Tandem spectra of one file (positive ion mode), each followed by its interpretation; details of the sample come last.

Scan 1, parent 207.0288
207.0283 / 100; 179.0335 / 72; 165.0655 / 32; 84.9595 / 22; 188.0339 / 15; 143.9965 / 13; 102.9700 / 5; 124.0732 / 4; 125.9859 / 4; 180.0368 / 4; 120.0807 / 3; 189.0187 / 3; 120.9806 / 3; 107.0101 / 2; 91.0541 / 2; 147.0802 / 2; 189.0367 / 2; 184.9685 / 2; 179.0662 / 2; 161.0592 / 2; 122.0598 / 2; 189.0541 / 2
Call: Tentative composition C10H7O5+. The call may need more than this one scan. Retention 1.4 min.

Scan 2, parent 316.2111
316.2109 / 100 [C16H30NO5+ (precursor)]; 216.1226 / 68 [C10H18NO4+]; 176.0914 / 19 [C7H14NO4+]; 159.0648 / 14 [C7H11O4+]; 217.1260 / 5; 85.0646 / 4 [C5H9O+]; 102.0912 / 3 [C5H12NO+]; 115.0386 / 3 [C5H7O3+]; 123.1165 / 3 [C9H15+]; 84.0806 / 2; 57.0701 / 2; 144.0653 / 2; 260.1486 / 2; 99.0438 / 1; 184.1692 / 1; 81.0697 / 1; 83.0854 / 1; 116.1067 / 1
Call: [M+H]+ of C16H29NO5; best candidate, uncertain: COC(=O)CCC(=O)OCCN1C(C)(C)CC(O)CC1(C)C. Retention 1.4 min.
Candidates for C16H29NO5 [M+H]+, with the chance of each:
- COC(=O)CCC(=O)OCCN1C(C)(C)CC(O)CC1(C)C, p=0.66
- C=C(CC(=O)OC)OOCCN1C(C)(C)CC(O)CC1(C)C, p=0.06
- COC(=O)CCC(=O)OCCN1C(C)(C)CCC(O)C1(C)C, p=0.03
- something else, p=0.25

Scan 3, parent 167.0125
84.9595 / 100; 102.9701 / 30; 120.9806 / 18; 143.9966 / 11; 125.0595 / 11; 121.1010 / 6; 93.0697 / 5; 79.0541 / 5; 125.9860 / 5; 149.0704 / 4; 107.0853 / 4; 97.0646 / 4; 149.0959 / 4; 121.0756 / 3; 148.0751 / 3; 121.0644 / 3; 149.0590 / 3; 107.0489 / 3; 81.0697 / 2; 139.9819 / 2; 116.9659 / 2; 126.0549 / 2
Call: Likely inorganic or metal-containing ion. Retention 1.4 min.

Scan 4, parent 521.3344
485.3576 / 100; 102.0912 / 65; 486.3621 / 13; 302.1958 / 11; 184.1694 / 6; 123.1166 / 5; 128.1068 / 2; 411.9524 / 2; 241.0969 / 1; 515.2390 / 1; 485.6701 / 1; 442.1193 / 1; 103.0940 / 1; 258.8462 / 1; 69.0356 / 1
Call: Tentative composition C30H46N2NaO4+. Another ion of the same compound would help confirm this. Some main peaks are unassigned, so the spectrum may be mixed. Retention 1.4 min.

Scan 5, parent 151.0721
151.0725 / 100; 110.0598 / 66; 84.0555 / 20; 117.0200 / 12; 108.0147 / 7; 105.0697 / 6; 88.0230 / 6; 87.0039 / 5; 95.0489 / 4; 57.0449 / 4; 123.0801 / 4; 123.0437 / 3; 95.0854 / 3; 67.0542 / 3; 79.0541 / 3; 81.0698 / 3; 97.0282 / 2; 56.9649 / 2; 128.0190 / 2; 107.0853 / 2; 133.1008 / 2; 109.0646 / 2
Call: Small ions: 110.0598 C6H8NO+, 95.0489 C6H7O+, 84.0555 C3H6N3+, 57.0449 C2H5N2+. Retention 1.4 min.

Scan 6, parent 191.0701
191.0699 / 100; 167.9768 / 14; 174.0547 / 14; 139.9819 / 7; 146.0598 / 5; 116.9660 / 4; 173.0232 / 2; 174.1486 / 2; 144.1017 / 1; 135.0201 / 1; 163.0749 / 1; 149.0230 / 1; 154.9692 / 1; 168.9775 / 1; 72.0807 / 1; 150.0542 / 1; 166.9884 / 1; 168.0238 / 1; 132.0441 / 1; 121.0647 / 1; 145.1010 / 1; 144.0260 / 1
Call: Tentative composition C11H11O3+. A better scan would help confirm this. Retention 1.4 min.

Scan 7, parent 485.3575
102.0912 / 100 [C5H12NO+]; 485.3574 / 66 [C26H49N2O6+ (precursor)]; 302.1954 / 14 [C15H28NO5+ from *OC(=O)CCC(=O)OC1CC(C)(C)N(CCO)C(C)(C)C1]; 123.1165 / 8 [C9H15+]; 184.1692 / 6 [C11H22NO+ from *C1CC(C)(C)N(CCO)C(C)(C)C1]; 128.1067 / 5 [C7H14NO+]; 84.0806 / 3; 103.0945 / 3; 81.0696 / 2; 303.1988 / 1
Call: [M+H]+ of C26H48N2O6, probably CC1(C)CC(OC(=O)CCC(=O)OC2CC(C)(C)N(CCO)C(C)(C)C2)CC(C)(C)N1CCO. Class: Piperidines. Retention 1.5 min.
Candidates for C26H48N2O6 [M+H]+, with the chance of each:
- CC1(C)CC(OC(=O)CCC(=O)OC2CC(C)(C)N(CCO)C(C)(C)C2)CC(C)(C)N1CCO, p=0.72
- CCON1C(C)(C)CC(OC(=O)CCC(=O)OC2CC(C)(C)N(OCC)C(C)(C)C2)CC1(C)C, p=0.04
- something else, p=0.24

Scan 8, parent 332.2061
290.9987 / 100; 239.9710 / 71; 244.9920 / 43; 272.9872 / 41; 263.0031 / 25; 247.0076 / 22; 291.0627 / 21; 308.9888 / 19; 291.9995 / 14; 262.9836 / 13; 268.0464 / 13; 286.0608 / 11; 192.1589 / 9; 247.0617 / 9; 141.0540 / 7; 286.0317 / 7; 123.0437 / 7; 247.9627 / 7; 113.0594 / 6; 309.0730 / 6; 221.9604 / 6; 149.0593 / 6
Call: Tentative composition C16H30NO6+. A better scan would help confirm this. Some main peaks are unassigned, so the spectrum may be mixed. Retention 1.5 min.

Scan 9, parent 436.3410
149.0230 / 100 [C8H5O3+]; 103.0612 / 27; 71.0853 / 25 [C5H11+]; 167.0338 / 20 [C8H7O4+]; 282.9897 / 12; 395.0030 / 11; 57.0701 / 7 [C4H9+]; 366.9401 / 5; 343.0257 / 5; 150.0272 / 5; 285.0271 / 4; 60.0559 / 4; 238.9995 / 4; 163.1322 / 4; 288.0525 / 3; 384.9495 / 3; 81.0677 / 3; 155.9183 / 3; 187.0332 / 3; 76.0270 / 3; 193.0504 / 3; 113.0837 / 3
Call: Tentatively Diisononyl phthalate, CC(C)CCCCCCOC(=O)c1ccccc1C(=O)OCCCCCCC(C)C or a related isomer (C26H42O4, [M+NH4]+). Class: Benzene and substituted derivatives. A better scan would help confirm this. Retention 1.5 min.
Candidates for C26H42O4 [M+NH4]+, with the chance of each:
- Diisononyl phthalate, CC(C)CCCCCCOC(=O)c1ccccc1C(=O)OCCCCCCC(C)C, p=0.41
- bis(3,5,5-trimethylhexyl) benzene-1,3-dicarboxylate, CC(CCOC(=O)c1cccc(C(=O)OCCC(C)CC(C)(C)C)c1)CC(C)(C)C, p=0.05
- bis(7-methyloctyl) benzene-1,4-dicarboxylate, CC(C)CCCCCCOC(=O)c1ccc(C(=O)OCCCCCCC(C)C)cc1, p=0.04
- bis(2-ethylheptyl) benzene-1,4-dicarboxylate, CCCCCC(CC)COC(=O)c1ccc(C(=O)OCC(CC)CCCCC)cc1, p=0.04
- Dinonyl phthalate, CCCCCCCCCOC(=O)c1ccccc1C(=O)OCCCCCCCCC, p=0.04
- something else, p=0.42

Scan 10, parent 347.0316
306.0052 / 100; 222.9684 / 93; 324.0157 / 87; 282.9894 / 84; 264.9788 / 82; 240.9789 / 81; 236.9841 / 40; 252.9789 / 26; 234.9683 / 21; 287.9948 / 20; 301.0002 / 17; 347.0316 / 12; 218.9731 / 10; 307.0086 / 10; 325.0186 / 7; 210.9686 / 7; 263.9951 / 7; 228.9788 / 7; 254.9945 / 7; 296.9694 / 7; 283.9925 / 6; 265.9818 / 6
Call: Reads as iron adduct ion (FeC14H15N2O5+). Retention 1.5 min.

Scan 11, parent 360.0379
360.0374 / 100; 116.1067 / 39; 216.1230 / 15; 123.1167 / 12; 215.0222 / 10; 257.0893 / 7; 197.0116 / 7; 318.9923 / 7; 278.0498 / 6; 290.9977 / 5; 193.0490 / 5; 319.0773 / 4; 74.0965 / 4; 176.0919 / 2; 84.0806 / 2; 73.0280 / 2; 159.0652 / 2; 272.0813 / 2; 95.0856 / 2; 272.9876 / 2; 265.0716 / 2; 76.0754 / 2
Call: Small ions: 159.0652 C7H11O4+, 123.1167 C9H15+, 116.1067 C6H14NO+, 84.0806 C5H10N+, 74.0965 C4H12N+, 73.0280 C3H5O2+. Retention 1.5 min.

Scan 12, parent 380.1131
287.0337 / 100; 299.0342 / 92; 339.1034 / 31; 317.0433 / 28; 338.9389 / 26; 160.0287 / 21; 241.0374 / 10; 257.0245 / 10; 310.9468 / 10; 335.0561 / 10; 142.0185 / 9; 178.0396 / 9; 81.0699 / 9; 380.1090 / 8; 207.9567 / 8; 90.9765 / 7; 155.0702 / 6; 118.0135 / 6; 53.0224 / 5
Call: Small ions: 155.0702 C8H11O3+, 81.0699 C6H9+. Retention 1.5 min.

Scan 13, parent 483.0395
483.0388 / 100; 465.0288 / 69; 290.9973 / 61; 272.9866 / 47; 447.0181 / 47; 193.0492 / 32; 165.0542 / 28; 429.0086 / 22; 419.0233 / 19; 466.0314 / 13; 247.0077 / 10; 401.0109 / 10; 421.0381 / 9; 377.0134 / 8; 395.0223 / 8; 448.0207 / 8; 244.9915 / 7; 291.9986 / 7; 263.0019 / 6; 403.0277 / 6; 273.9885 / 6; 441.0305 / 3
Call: Precursor loses H2O to 465.0288, 2 H2O to 447.0181, 3 H2O to 429.0086, CH2O2 + H2O to 419.0233. Retention 1.5 min.

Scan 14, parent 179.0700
179.0699 / 100 [C10H11O3+ (precursor)]; 161.0594 / 46 [C10H9O2+]; 133.0646 / 24 [C9H9O+]; 119.0490 / 22 [C8H7O+]; 105.0697 / 16 [C8H9+]; 95.0490 / 14 [C6H7O+]; 120.0443 / 9; 91.0541 / 8 [C7H7+]; 58.0653 / 8; 151.0751 / 7 [C9H11O2+]; 57.0337 / 7 [C3H5O+]; 121.0645 / 6 [C8H9O+]; 137.0594 / 5 [C8H9O2+]; 138.0547 / 5; 56.9650 / 5; 123.0439 / 5 [C7H7O2+]; 135.0439 / 5 [C8H7O2+]; 151.0387 / 4 [C8H7O3+]; 136.0754 / 4; 160.0382 / 4; 138.0910 / 4; 79.0541 / 3 [C6H7+]
Call: Ion C10H11O3+, likely [M+H]+ of C10H10O3; structure open. Retention 1.5 min.

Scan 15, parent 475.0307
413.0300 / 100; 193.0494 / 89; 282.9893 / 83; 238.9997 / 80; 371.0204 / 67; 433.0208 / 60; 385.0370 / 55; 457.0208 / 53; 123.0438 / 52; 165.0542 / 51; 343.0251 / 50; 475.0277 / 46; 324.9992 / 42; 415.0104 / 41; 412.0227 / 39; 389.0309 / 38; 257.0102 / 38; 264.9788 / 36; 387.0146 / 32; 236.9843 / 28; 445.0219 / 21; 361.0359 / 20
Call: Likely metal adduct ion. Retention 1.6 min.

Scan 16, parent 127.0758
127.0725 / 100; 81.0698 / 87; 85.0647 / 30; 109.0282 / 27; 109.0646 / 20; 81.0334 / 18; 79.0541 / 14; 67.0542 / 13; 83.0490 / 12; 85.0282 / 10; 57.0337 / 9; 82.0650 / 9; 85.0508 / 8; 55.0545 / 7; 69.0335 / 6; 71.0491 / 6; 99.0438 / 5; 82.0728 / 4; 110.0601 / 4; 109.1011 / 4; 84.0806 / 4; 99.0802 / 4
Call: Precursor loses H2O to 109.0646, C2H2O to 85.0647, CH2O2 to 81.0698, C2H6O to 81.0334. Small ions: 109.0646 C7H9O+, 99.0438 C5H7O2+, 85.0647 C5H9O+, 85.0282 C4H5O2+, 83.0490 C5H7O+, 82.0650 C5H8N+, 81.0698 C6H9+, 81.0334 C5H5O+, 79.0541 C6H7+, 71.0491 C4H7O+, 69.0335 C4H5O+, 67.0542 C5H7+, 57.0337 C3H5O+, 55.0545 C4H7+. Retention 1.6 min.

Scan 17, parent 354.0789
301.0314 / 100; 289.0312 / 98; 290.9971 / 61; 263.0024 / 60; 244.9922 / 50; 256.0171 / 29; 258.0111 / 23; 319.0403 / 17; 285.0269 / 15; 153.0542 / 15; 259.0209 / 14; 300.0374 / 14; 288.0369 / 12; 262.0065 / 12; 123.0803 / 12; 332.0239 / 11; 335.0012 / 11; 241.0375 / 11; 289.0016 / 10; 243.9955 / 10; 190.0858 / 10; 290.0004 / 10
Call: Likely metal adduct ion. Retention 1.6 min.

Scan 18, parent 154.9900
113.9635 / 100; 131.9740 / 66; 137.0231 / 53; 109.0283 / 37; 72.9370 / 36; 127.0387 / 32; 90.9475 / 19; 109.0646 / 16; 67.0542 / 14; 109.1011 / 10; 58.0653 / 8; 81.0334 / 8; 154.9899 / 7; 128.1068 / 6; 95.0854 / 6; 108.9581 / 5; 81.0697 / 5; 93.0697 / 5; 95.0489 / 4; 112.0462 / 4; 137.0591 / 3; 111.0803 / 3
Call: Reads as iron adduct ion (FeC4H7N2O+). Retention 1.6 min.

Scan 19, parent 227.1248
165.0880 / 100 [C6H9N6+]; 151.0724 / 87; 195.0986 / 25 [C7H11N6O+]; 197.1142 / 5 [C7H13N6O+]; 227.1224 / 4 [C8H15N6O2+ (precursor)]; 166.0926 / 2; 139.0388 / 2; 84.0555 / 2; 163.9398 / 2; 209.0800 / 2; 152.0770 / 2; 181.9507 / 2; 110.0599 / 2; 209.0459 / 1; 191.0533 / 1; 172.0390 / 1; 173.0425 / 1; 167.0697 / 1; 186.9553 / 1
Call: Tentative composition C8H15N6O2+. Another ion of the same compound would help confirm this. Retention 1.6 min.

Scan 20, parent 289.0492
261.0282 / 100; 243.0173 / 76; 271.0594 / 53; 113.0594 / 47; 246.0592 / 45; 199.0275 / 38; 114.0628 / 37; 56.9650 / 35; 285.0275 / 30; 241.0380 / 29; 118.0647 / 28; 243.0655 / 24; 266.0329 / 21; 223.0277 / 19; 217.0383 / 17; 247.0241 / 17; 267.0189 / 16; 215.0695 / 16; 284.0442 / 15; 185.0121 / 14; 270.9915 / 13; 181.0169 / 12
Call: Likely metal adduct ion. Retention 1.6 min.

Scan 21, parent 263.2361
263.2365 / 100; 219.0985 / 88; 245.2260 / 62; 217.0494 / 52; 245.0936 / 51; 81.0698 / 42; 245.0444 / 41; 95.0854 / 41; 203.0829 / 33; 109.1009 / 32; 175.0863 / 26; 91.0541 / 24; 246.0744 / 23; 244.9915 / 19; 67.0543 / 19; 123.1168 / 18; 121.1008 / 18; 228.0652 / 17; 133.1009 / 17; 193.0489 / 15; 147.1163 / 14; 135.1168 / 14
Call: Ion formula C18H31O+; adduct and structure open. Retention 1.6 min.

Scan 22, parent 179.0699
179.0700 / 100 [C10H11O3+ (precursor)]; 161.0594 / 39 [C10H9O2+]; 133.0646 / 25 [C9H9O+]; 119.0489 / 21 [C8H7O+]; 105.0697 / 16 [C8H9+]; 95.0490 / 13 [C6H7O+]; 120.0440 / 11; 58.0653 / 9; 151.0751 / 8 [C9H11O2+]; 57.0337 / 7 [C3H5O+]; 160.0752 / 7; 91.0541 / 7 [C7H7+]; 137.0597 / 5 [C8H9O2+]; 138.0546 / 5; 56.9650 / 5; 135.0439 / 4 [C8H7O2+]; 162.0525 / 4; 121.0646 / 3 [C8H9O+]; 160.0383 / 3; 136.0755 / 3; 123.0441 / 3 [C7H7O2+]; 120.0524 / 3
Call: Ion C10H11O3+, likely [M+H]+ of C10H10O3; structure open. Retention 1.7 min.

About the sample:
Study organism: Alternaria
MS platform: Q Exactive
This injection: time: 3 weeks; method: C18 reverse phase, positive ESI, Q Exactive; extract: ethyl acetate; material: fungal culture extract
Project: Chemical and Genetic Fungal Diversity
Tags: LCMS, ALTERNARIA
Accession: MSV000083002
